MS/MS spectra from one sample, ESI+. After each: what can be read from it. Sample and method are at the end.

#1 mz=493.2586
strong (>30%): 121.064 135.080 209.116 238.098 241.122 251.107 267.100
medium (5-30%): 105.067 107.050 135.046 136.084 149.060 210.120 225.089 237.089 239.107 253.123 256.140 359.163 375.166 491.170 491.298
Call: Best ion formula, uncertain: C30H37O6+. RT 393 s.
Peak formulas, by exact mass: 107.050 = C7H7O+ | 121.064 = C8H9O+ | 149.060 = C9H9O2+ | 209.116 = C12H17O3+ | 225.089 = C15H13O2+ | 238.098 = C16H14O2+• | 239.107 = C16H15O2+ | 241.122 = C16H17O2+ | 251.107 = C17H15O2+ | 253.123 = C17H17O2+ | 267.100 = C17H15O3+ | 359.163 = C24H23O3+ (C6H14O3 lost)

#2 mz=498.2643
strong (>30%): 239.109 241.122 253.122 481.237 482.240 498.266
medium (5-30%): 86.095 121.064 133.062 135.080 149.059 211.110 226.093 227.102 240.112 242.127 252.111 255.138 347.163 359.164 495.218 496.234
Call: Neutral losses: NH3 to 481.237. By mass alone: 86.095 C5H12N+. RT 367 s.

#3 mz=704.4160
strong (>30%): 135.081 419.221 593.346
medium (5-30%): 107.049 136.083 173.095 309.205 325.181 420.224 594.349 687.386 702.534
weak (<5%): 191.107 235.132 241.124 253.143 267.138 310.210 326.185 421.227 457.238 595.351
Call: Neutral losses: NH3 to 687.386. By mass alone: 107.049 C7H7O+. RT 427 s.

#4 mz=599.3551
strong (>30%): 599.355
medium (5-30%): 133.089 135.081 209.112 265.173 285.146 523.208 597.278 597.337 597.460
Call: Best ion formula, uncertain: C33H52NaO8+. This ion alone may not settle the call. RT 424 s.

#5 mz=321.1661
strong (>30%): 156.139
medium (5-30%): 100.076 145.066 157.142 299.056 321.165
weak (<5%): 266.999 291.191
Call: Candidate ion formulas, none certain: C13H25N2O7+ 0.42. By mass alone: 156.139 C9H18NO+, 100.076 C5H10NO+. RT 367 s.

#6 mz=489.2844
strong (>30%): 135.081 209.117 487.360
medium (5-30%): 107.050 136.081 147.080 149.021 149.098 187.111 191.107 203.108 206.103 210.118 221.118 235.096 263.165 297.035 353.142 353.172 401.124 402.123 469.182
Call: Best ion formula, uncertain: C28H41O7+. RT 393 s.
Peak formulas, by exact mass: 147.080 = C10H11O+ | 187.111 = C13H15O+ | 191.107 = C12H15O2+ | 203.108 = C13H15O2+ | 209.117 = C12H17O3+ | 221.118 = C13H17O3+ | 235.096 = C13H15O4+ | 263.165 = C16H23O3+

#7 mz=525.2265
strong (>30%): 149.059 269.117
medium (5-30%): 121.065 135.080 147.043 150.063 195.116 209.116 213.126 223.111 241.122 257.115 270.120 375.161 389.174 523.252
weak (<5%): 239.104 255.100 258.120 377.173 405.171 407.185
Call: Ion C33H33O6+, likely [M+H]+ of C33H32O6; structure open. Likely class: Benzene and substituted derivatives. RT 356 s.
Peak formulas, by exact mass: 121.065 = C8H9O+ | 147.043 = C9H7O2+ | 149.059 = C9H9O2+ | 195.116 = C15H15+ | 209.116 = C12H17O3+ | 213.126 = C15H17O+ | 223.111 = C16H15O+ | 241.122 = C16H17O2+ | 255.100 = C16H15O3+ | 269.117 = C17H17O3+ | 375.161 = C24H23O4+ (C9H10O2 lost) | 377.173 = C24H25O4+ (C9H8O2 lost) | 389.174 = C25H25O4+ (C8H8O2 lost) | 405.171 = C25H25O5+ (C8H8O lost)

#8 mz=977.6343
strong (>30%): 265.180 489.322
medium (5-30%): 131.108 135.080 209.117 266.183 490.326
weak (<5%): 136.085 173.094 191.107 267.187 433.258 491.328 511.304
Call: Ion C58H89O12+, likely [2M+H]+ of C29H44O6; structure open. Likely class: Benzene and substituted derivatives. This ion alone may not settle the call. RT 410 s.
Peak formulas, by exact mass: 191.107 = C12H15O2+ | 209.117 = C12H17O3+ | 265.180 = C16H25O3+ | 489.322 = C29H45O6+

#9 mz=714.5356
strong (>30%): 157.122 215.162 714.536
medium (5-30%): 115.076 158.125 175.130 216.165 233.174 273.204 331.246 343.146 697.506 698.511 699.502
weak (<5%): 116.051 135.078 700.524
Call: Neutral losses: NH3 to 697.506. By mass alone: 115.076 C6H11O2+. RT 367 s.

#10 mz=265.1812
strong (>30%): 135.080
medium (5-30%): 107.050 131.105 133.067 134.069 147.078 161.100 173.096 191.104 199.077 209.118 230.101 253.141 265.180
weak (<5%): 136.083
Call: Best ion formula, uncertain: C16H25O3+. The call may need more than this one scan. RT 398 s.
Peak formulas, by exact mass: 107.050 = C7H7O+ (C9H18O2 lost) | 209.118 = C12H17O3+ (C4H8 lost) | 265.180 = precursor

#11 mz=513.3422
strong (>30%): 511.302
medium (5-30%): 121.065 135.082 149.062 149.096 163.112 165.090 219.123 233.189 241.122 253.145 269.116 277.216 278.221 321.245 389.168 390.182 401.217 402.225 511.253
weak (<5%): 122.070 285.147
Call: By mass alone: 163.112 C11H15O+, 121.065 C8H9O+. RT 407 s.

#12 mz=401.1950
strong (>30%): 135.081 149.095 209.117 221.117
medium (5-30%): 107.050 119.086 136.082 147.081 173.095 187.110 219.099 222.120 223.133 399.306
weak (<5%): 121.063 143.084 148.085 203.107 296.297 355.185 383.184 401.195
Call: Ion C23H29O6+, likely [M+H]+ of C23H28O6; structure open. RT 396 s.
Peak formulas, by exact mass: 107.050 = C7H7O+ | 119.086 = C9H11+ | 147.081 = C10H11O+ | 149.095 = C10H13O+ | 173.095 = C12H13O+ | 187.110 = C13H15O+ | 203.107 = C13H15O2+ (C10H14O4 lost) | 209.117 = C12H17O3+ (C11H12O3 lost) | 221.117 = C13H17O3+ (C10H12O3 lost) | 223.133 = C13H19O3+ (C10H10O3 lost) | 401.195 = precursor

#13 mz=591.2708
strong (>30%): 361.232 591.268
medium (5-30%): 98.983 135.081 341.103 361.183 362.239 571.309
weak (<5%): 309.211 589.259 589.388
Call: The ion is C36H40NaO6+. This ion alone may not settle the call. RT 356 s.

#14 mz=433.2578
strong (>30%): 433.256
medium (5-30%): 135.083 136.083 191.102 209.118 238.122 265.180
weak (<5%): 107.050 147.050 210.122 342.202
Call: Best ion formula, uncertain: C23H38NaO6+. This ion alone may not settle the call. RT 410 s.

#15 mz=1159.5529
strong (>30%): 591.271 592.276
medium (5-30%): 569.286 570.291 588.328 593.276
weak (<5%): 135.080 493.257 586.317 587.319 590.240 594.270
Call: The ion is C72H80NaO12+. This ion alone may not settle the call. Much of the strong signal is not assigned to this ion. RT 357 s.

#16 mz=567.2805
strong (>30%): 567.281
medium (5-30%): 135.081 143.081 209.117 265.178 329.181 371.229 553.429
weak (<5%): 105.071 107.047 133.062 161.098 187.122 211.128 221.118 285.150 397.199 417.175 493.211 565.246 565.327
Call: By mass alone: 143.081 C6H11N2O2+. RT 415 s.

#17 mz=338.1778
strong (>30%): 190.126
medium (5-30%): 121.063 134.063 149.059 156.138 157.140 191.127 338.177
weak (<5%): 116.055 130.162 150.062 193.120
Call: Candidate ion formulas, none certain: C18H28NO3S+ 0.21. RT 415 s.

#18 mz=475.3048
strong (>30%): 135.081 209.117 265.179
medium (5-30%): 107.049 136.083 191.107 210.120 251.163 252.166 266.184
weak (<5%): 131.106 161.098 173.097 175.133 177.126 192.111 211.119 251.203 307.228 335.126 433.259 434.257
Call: [M+H]+ of C28H42O6; a weak lead is CCC(C)OCC(O)COc1ccc(C(C)(C)c2ccc(OCC(O)COC(C)C)cc2)cc1 or something close to it. Likely class: Benzene and substituted derivatives. RT 363 s.
Chance of each structure for C28H42O6 [M+H]+: 0.17 CCC(C)OCC(O)COc1ccc(C(C)(C)c2ccc(OCC(O)COC(C)C)cc2)cc1 | 0.11 CC(C)OCC(O)COc1ccc(C(C)(C)c2ccc(OCC(O)COC(C)(C)C)cc2)cc1 | 0.72 none of these
Peak formulas, by exact mass: 107.049 = C7H7O+ | 191.107 = C12H15O2+ | 209.117 = C12H17O3+ | 251.163 = C15H23O3+ | 265.179 = C16H25O3+

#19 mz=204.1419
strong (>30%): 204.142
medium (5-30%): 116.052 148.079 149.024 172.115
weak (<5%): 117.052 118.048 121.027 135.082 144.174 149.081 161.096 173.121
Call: [M+H]+ of C10H21NOS; best candidate, uncertain: O-methyl N,N-dibutylcarbamothioate, CCCCN(CCCC)C(=S)OC. RT 369 s.
Chance of each structure for C10H21NOS [M+H]+: 0.65 O-methyl N,N-dibutylcarbamothioate, CCCCN(CCCC)C(=S)OC | 0.35 none of these
Peak formulas, by exact mass: 116.052 = C5H10NS+ (C5H12O lost) | 144.174 = C9H22N+ (COS lost) | 148.079 = C6H14NOS+ (C4H8 lost) | 172.115 = C9H18NS+ (CH4O lost) | 204.142 = precursor

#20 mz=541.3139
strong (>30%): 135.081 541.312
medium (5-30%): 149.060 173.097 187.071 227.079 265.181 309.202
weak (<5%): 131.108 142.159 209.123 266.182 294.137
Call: By mass alone: 142.159 C9H20N+. RT 399 s.

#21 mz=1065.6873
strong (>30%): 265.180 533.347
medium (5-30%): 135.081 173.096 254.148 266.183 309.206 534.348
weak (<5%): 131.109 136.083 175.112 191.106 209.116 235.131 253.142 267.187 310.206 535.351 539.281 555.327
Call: [2M+H]+ of C31H48O7; best candidate, uncertain: CCCCOCCOCC(O)COc1ccc(C(C)(C)c2ccc(OCC(O)COCCCC)cc2)cc1. Likely class: Benzene and substituted derivatives. This ion alone may not settle the call. RT 400 s.
Peak formulas, by exact mass: 173.096 = C12H13O+ | 265.180 = C16H25O3+ | 309.206 = C18H29O4+

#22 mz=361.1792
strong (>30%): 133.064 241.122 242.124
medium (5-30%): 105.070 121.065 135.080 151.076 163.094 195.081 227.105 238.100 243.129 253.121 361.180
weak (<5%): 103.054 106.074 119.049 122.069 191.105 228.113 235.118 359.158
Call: By mass alone: 121.065 C8H9O+, 105.070 C8H9+. RT 396 s.

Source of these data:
Species: Cyanobacteria
MS platform: maXis
Study: Cyanobacteria Plate 32 33 34
Tags: cyanobacterial extracts
